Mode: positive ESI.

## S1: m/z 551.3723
Abundant (40-100%):
359.1846 [C21H27O5+ (C14H24 lost)]
Less abundant (10-40%):
341.1742 [C21H25O4+], 357.2053 [C22H29O4+ (C13H22O lost)]
Low abundance (0-10%):
221.0807 [C12H13O4+], 275.1274, 277.1430 [C16H21O4+], 283.1326 [C18H19O3+], 301.1429 [C18H21O4+], 339.1947 [C22H27O3+], 397.2368, 409.2365, 413.2315 [C25H33O5+ (C10H18 lost)], 415.2472 [C25H35O5+ (C10H16 lost)], 427.2470 [C26H35O5+ (C9H16 lost)]
Identity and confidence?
C35H51O5+; most likely C35H50O5 as [M+H]+. No structure assigned. It comes off at 9.0 min.

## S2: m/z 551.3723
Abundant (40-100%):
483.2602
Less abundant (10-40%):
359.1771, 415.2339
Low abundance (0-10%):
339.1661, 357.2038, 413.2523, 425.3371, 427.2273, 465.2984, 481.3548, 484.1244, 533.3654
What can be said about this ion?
Tentative composition C35H51O5+. This scan alone may not settle the call. Some main peaks are unassigned, so the spectrum may be mixed. It comes off at 9.0 min.

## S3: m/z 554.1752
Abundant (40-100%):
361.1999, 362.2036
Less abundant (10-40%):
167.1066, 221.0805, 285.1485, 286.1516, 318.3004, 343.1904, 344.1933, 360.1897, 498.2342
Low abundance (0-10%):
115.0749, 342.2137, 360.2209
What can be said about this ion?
By mass alone: 167.1066 C10H15O2+, 115.0749 C6H11O2+. It comes off at 9.0 min.

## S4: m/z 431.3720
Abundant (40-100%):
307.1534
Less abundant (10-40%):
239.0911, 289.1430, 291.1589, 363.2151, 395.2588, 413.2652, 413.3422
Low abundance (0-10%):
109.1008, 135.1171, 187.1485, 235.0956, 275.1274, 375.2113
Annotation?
Tentative composition C25H51O5+. Another ion of the same compound would help confirm this. Some main peaks are unassigned, so the spectrum may be mixed. It comes off at 9.0 min.

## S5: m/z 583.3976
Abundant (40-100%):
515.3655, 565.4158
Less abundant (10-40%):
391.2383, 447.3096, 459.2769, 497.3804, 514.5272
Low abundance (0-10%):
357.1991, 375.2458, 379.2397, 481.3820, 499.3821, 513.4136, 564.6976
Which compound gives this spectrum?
The ion is C36H55O6+. This scan alone may not settle the call. Some main peaks are unassigned, so the spectrum may be mixed. It comes off at 9.0 min.

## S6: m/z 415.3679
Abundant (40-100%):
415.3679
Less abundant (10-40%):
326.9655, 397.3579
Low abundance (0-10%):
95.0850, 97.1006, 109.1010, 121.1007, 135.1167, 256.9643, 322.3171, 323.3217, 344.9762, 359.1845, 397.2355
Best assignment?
Tentative composition C25H49O4+. The selected precursor is its M+2 isotope peak. It comes off at 9.0 min.

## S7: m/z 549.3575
Abundant (40-100%):
277.1430 [C17H17N4+], 357.1710 [C22H21N4O+ (C14H24 lost)], 425.2315 [C27H29N4O+ (C9H16 lost)], 481.2939 [C31H37N4O+ (C5H8 lost)], 549.3560 [C36H45N4O+ (precursor)]
Less abundant (10-40%):
135.1166 [C10H15+], 275.1273 [C17H15N4+], 293.1376, 355.1896 [C23H23N4+ (C13H22O lost)], 395.2211 [C26H27N4+ (C10H18O lost)], 407.2216 [C27H27N4+ (C9H18O lost)], 413.2310 [C26H29N4O+ (C10H16 lost)], 463.2834 [C31H35N4+ (C5H10O lost)], 531.3459 [C36H43N4+ (H2O lost)]
Identity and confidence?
Tentative composition C36H45N4O+. This scan alone may not settle the call. It comes off at 9.0 min.

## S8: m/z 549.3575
Abundant (40-100%):
481.3457, 531.4059
Less abundant (10-40%):
425.2695 [C28H33N4+ (C8H12O lost)]
Low abundance (0-10%):
355.2381, 393.2822, 413.2835 [C30H37O+ (C6H8N4 lost)], 415.3883, 461.2841 [C34H37O+ (C2H8N4 lost)], 463.4085, 479.3905, 493.2384, 503.4888, 513.3821, 530.4324
What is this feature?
Tentative composition C36H45N4O+. It comes off at 9.0 min.
Ranked candidates for C36H44N4O [M+H]+: 0.22 OC12C=C(c3nccc4c3[nH]c3ccccc34)C3CCN(CCCCC=CCC1)CC31CC3C=CCCCCN3C21 | 0.78 other

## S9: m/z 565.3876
Abundant (40-100%):
373.2003 [C22H29O5+ (C14H24 lost)]
Less abundant (10-40%):
235.0962 [C13H15O4+], 289.1429 [C17H21O4+], 291.1585 [C17H23O4+], 301.1430 [C18H21O4+], 339.1947 [C22H27O3+], 355.1899 [C22H27O4+], 357.2053 [C22H29O4+], 441.2628 [C27H37O5+ (C9H16 lost)]
Low abundance (0-10%):
219.1013 [C13H15O3+], 283.1324 [C18H19O3+], 411.2528 [C26H35O4+ (C10H18O lost)], 423.2529 [C27H35O4+ (C9H18O lost)], 427.2473 [C26H35O5+ (C10H18 lost)]
Which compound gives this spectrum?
Tentative composition C36H53O5+. It comes off at 9.0 min.

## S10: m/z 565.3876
Abundant (40-100%):
497.3612 [C32H49O4+ (C4H4O lost)]
Less abundant (10-40%):
357.2090, 373.2114, 429.2679, 441.2688, 479.3288 [C35H43O+ (CH10O4 lost)], 547.3571
Low abundance (0-10%):
339.1810, 395.2861, 427.3194, 481.3614, 495.3383, 496.7083, 529.3879
Best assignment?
Tentative composition C36H53O5+. Likely class: Prenol lipids. This scan alone may not settle the call. It comes off at 9.1 min.

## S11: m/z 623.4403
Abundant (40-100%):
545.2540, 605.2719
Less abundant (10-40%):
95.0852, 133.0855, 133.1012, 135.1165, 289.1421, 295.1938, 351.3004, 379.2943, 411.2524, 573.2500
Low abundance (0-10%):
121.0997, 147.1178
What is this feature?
By mass alone: 135.1165 C10H15+, 133.1012 C10H13+, 133.0855 C6H13O3+, 95.0852 C7H11+. It comes off at 9.1 min.

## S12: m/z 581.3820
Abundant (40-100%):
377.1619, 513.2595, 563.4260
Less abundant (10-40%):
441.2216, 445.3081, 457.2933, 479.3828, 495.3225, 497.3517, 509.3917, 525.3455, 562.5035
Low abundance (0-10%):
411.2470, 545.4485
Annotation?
Tentative composition C36H53O6+. This scan alone may not settle the call. Some main peaks are unassigned, so the spectrum may be mixed. It comes off at 9.1 min.

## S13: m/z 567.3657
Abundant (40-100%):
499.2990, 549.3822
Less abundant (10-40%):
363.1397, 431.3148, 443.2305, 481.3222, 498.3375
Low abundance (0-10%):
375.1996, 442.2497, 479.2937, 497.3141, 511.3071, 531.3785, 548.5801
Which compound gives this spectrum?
Tentative composition C35H51O6+. This scan alone may not settle the call. Some main peaks are unassigned, so the spectrum may be mixed. It comes off at 9.1 min.

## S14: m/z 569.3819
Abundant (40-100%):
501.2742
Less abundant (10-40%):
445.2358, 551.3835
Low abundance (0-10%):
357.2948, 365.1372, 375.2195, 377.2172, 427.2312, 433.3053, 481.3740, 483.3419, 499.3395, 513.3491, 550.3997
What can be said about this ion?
The ion is C35H53O6+. This scan alone may not settle the call. Some main peaks are unassigned, so the spectrum may be mixed. It comes off at 9.1 min.

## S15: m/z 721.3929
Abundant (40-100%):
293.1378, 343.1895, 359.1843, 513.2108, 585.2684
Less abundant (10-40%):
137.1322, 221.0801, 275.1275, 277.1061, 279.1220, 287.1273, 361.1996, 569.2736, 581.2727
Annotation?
Formula candidates: C42H57O10+ 0.86. Top candidate: [M+H]+ of C42H56O10. Under C42H57O10+: fragment formulas: 585.2684 C32H41O10+, 581.2727 C33H41O9+, 569.2736 C32H41O9+, 513.2108 C28H33O9+, 361.1996 C21H29O5+, 359.1843 C21H27O5+, 343.1895 C21H27O4+, 293.1378 C16H21O5+, 287.1273 C17H19O4+, 279.1220 C15H19O5+, 277.1061 C15H17O5+, 275.1275 C16H19O4+, 221.0801 C12H13O4+, 137.1322 C10H17+. It comes off at 9.1 min.

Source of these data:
Source given for the study: soil microbial community
MS platform: LTQ Orbitrap Velos Pro
Method: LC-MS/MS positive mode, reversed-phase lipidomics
Material: arid grassland soil
Treatment: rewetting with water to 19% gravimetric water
Time: 180 min after wet-up
Study: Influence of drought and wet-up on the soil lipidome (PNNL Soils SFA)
Tags: soil lipidomics, drought, wet-up
